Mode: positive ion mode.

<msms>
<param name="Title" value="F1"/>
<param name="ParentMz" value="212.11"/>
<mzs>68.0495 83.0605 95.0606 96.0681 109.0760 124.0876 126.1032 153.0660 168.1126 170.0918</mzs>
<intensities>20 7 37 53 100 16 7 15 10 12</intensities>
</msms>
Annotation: Fragments with one fitting formula: 83.0605 C4H7N2+, 68.0495 C4H6N+. Formula: undetermined. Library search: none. RT 493 s.

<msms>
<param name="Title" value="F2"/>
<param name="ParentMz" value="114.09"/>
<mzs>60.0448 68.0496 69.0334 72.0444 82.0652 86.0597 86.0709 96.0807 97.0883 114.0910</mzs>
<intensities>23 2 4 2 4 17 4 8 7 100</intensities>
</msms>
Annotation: Fragments with one fitting formula: 96.0807 C6H10N+, 86.0709 C3H8N3+, 86.0597 C4H8NO+, 82.0652 C5H8N+, 72.0444 C3H6NO+, 69.0334 C4H5O+, 68.0496 C4H6N+, 60.0448 C2H6NO+. Formula: undetermined. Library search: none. RT 497 s.

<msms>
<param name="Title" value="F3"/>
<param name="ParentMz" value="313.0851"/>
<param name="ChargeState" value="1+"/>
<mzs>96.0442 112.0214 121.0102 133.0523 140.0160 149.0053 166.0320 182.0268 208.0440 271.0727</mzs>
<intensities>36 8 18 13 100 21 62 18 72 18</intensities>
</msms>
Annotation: Fragments with one fitting formula: 96.0442 C5H6NO+. Formula: undetermined. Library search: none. RT 494 s.

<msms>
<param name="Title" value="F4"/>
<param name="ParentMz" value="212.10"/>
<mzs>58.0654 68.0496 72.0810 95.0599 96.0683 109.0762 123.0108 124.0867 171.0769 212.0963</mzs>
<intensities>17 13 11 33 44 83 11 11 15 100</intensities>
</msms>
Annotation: Fragments with one fitting formula: 72.0810 C4H10N+, 68.0496 C4H6N+, 58.0654 C3H8N+. Formula: undetermined. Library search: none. RT 498 s.

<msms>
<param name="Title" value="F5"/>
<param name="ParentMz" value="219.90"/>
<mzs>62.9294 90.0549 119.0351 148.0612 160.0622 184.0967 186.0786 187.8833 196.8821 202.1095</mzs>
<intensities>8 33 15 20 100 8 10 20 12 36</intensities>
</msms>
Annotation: Formula: undetermined. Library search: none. RT 502 s.

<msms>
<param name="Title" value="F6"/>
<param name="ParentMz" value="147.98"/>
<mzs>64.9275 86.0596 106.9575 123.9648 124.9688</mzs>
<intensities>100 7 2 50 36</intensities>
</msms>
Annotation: Likely inorganic or metal-containing ion. Estimated probability 0.80. RT 493 s.

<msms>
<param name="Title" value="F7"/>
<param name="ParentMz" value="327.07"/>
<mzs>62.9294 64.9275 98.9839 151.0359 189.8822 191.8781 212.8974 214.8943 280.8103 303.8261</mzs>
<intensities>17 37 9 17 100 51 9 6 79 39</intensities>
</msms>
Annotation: Likely inorganic or metal-containing ion. Estimated probability 0.80. RT 489 s.

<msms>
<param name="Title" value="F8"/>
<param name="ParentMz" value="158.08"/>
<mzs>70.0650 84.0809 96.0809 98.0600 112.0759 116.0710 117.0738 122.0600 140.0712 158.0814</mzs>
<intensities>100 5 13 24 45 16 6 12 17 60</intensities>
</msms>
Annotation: Fragments with one fitting formula: 116.0710 C5H10NO2+, 112.0759 C6H10NO+, 98.0600 C5H8NO+, 96.0809 C6H10N+, 84.0809 C5H10N+, 70.0650 C4H8N+. Formula: undetermined. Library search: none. RT 493 s.

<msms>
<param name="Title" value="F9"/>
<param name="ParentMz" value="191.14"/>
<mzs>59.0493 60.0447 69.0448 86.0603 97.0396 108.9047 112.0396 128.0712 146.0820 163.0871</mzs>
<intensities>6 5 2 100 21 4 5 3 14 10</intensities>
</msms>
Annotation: Fragments with one fitting formula: 86.0603 C4H8NO+, 60.0447 C2H6NO+, 59.0493 C3H7O+. Formula: undetermined. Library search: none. RT 498 s.

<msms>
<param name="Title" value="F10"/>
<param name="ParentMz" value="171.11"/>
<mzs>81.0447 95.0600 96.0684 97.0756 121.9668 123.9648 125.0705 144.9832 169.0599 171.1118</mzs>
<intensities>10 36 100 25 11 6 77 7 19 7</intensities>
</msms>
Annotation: Fragments with one fitting formula: 125.0705 C6H9N2O+, 97.0756 C5H9N2+, 95.0600 C5H7N2+. Formula: undetermined. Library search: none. RT 497 s.

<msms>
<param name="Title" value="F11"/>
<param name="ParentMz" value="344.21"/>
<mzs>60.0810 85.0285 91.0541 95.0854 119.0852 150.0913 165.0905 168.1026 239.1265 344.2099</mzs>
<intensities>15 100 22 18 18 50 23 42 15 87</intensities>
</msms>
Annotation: Fragments with one fitting formula: 150.0913 C9H12NO+, 119.0852 C9H11+, 95.0854 C7H11+, 91.0541 C7H7+, 85.0285 C4H5O2+, 60.0810 C3H10N+. Formula: undetermined. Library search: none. RT 498 s.

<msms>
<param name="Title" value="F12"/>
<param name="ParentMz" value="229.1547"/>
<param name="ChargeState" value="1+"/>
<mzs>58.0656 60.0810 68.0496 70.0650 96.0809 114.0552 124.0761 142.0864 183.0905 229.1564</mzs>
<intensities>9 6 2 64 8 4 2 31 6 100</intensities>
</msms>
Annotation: Fragments with one fitting formula: 142.0864 C7H12NO2+, 114.0552 C5H8NO2+, 96.0809 C6H10N+, 70.0650 C4H8N+, 60.0810 C3H10N+, 58.0656 C3H8N+. Formula: undetermined. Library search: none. RT 494 s.

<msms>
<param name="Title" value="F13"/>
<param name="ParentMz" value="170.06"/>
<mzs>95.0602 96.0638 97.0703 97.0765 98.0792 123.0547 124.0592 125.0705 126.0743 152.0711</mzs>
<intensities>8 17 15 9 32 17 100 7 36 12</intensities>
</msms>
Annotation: Fragments with one fitting formula: 97.0765 C5H9N2+, 95.0602 C5H7N2+. Formula: undetermined. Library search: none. RT 495 s.

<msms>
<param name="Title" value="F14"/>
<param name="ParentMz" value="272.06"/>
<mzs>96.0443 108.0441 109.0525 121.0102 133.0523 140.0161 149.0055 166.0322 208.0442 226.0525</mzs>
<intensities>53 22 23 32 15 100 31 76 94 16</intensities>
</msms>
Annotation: Fragments with one fitting formula: 108.0441 C6H6NO+, 96.0443 C5H6NO+. Formula: undetermined. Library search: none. RT 499 s.

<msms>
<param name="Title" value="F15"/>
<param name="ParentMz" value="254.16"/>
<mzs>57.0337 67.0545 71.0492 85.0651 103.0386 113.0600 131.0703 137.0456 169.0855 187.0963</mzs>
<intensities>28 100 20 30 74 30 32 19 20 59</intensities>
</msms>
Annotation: Fragments with one fitting formula: 137.0456 C5H5N4O+. Formula: undetermined. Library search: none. RT 490 s.

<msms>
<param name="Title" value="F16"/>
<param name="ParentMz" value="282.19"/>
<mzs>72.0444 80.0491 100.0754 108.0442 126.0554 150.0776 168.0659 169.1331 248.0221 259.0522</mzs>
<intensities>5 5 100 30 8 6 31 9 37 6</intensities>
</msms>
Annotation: Fragments with one fitting formula: 169.1331 C9H17N2O+, 108.0442 C6H6NO+, 100.0754 C5H10NO+, 80.0491 C5H6N+, 72.0444 C3H6NO+. Formula: undetermined. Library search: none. RT 492 s.

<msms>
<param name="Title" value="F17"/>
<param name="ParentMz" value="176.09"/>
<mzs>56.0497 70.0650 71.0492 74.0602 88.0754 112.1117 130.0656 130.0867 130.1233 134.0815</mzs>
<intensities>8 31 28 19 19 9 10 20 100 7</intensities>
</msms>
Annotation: Fragments with one fitting formula: 134.0815 C5H12NO3+, 88.0754 C4H10NO+, 74.0602 C3H8NO+, 71.0492 C4H7O+, 70.0650 C4H8N+, 56.0497 C3H6N+. Formula: undetermined. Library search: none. RT 504 s.

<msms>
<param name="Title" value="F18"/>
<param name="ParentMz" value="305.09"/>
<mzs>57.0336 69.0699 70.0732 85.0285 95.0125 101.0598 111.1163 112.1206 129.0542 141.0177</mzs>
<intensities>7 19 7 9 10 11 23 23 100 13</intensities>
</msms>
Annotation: Fragments with one fitting formula: 129.0542 C6H9O3+, 111.1163 C8H15+, 101.0598 C5H9O2+, 95.0125 C5H3O2+, 85.0285 C4H5O2+, 69.0699 C5H9+, 57.0336 C3H5O+. Formula: undetermined. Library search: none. RT 496 s.

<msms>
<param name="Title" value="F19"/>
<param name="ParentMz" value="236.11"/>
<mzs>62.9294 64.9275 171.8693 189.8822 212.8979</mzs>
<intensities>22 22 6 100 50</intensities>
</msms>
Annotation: Likely inorganic or metal-containing ion. Estimated probability 0.80. RT 500 s.

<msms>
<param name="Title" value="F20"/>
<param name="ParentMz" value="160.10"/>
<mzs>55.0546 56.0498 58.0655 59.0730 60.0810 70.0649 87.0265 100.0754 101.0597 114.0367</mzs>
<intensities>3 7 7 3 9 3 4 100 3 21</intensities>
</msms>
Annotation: Formula: undetermined. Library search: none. RT 494 s.

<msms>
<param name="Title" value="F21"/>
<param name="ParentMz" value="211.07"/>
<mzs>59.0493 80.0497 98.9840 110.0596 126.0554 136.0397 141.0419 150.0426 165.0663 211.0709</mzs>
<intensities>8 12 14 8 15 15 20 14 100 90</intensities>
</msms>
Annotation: Fragments with one fitting formula: 126.0554 C6H8NO2+, 110.0596 C6H8NO+, 80.0497 C5H6N+, 59.0493 C3H7O+. Formula: undetermined. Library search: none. RT 503 s.

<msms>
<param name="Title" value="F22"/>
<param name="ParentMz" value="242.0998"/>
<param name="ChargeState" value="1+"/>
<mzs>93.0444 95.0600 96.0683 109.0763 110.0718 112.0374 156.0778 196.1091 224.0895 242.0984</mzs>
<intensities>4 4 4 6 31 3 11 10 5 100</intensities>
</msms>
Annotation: Fragments with one fitting formula: 110.0718 C5H8N3+, 109.0763 C6H9N2+, 95.0600 C5H7N2+, 93.0444 C5H5N2+. Formula: undetermined. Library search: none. RT 496 s.

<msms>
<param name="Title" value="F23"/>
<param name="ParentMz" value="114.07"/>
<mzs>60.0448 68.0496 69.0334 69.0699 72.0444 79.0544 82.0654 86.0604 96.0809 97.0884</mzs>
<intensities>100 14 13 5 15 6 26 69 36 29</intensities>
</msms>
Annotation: Formula: undetermined. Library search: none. RT 497 s.

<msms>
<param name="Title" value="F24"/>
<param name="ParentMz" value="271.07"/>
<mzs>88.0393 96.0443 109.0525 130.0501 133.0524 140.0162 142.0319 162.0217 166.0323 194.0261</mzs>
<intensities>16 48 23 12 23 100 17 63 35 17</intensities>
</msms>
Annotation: Fragments with one fitting formula: 130.0501 C5H8NO3+, 96.0443 C5H6NO+, 88.0393 C3H6NO2+. Formula: undetermined. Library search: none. RT 490 s.

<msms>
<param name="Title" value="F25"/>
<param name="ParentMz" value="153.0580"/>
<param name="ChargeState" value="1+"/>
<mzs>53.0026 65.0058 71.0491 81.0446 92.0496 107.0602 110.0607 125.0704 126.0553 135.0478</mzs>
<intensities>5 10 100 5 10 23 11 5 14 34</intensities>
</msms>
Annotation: Formula: undetermined. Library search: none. RT 497 s.

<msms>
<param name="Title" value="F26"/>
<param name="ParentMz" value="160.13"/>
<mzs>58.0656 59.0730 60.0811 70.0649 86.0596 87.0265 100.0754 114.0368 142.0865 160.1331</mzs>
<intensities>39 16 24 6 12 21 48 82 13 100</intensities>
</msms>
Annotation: Fragments with one fitting formula: 100.0754 C5H10NO+, 86.0596 C4H8NO+. Formula: undetermined. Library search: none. RT 502 s.

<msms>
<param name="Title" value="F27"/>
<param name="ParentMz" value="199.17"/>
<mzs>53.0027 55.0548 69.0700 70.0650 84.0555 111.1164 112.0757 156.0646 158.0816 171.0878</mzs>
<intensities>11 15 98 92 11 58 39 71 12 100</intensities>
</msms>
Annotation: Fragments with one fitting formula: 111.1164 C8H15+, 69.0700 C5H9+, 55.0548 C4H7+. Formula: undetermined. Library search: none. RT 494 s.

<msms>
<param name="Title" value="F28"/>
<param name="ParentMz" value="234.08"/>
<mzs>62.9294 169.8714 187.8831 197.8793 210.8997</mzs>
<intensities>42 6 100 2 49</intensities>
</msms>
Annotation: Likely inorganic or metal-containing ion. Estimated probability 0.80. RT 500 s.

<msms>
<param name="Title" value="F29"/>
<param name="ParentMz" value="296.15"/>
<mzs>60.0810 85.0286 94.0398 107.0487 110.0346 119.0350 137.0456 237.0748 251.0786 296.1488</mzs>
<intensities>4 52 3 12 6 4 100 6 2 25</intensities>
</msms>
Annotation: Fragments with one fitting formula: 137.0456 C5H5N4O+, 110.0346 C4H4N3O+, 107.0487 C7H7O+, 85.0286 C4H5O2+. Formula: undetermined. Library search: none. RT 496 s.

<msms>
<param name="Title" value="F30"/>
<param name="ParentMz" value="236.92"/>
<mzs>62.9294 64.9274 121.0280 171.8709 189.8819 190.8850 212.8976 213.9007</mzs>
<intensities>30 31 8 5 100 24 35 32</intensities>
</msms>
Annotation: Likely inorganic or metal-containing ion. Estimated probability 0.80. RT 501 s.

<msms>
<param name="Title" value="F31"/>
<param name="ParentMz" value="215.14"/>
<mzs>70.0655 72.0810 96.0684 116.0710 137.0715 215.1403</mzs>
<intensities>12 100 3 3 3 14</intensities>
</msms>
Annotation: Fragments with one fitting formula: 72.0810 C4H10N+, 70.0655 C4H8N+. Formula: undetermined. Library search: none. RT 493 s.

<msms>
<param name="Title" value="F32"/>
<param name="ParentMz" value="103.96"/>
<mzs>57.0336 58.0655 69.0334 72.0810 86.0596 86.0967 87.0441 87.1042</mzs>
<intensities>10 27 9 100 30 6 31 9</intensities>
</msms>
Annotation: Formula: undetermined. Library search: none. RT 503 s.

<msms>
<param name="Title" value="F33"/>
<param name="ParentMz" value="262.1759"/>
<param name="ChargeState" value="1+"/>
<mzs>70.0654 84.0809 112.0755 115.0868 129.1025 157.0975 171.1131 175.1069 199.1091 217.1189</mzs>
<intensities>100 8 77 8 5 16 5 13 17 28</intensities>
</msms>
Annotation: Fragments with one fitting formula: 157.0975 C7H13N2O2+, 115.0868 C5H11N2O+, 112.0755 C6H10NO+, 84.0809 C5H10N+, 70.0654 C4H8N+. Formula: undetermined. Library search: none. RT 491 s.

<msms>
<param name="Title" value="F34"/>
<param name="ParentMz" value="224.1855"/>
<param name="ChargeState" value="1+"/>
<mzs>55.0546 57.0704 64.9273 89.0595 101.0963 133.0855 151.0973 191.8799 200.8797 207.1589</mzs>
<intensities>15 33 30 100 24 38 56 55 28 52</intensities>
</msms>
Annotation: Formula: undetermined. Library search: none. RT 499 s.

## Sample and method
Source: Homo sapiens
MS platform: Q Exactive
Study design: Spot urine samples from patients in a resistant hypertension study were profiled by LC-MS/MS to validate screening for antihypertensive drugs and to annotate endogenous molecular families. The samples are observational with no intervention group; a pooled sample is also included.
Material: urine
Extract: chloroform/methanol/water (1:3:1)
Method: pHILIC, Q Exactive, positive mode MS/MS
Clinical group: resistant hypertension patients
Smoking: ExSmoker
Data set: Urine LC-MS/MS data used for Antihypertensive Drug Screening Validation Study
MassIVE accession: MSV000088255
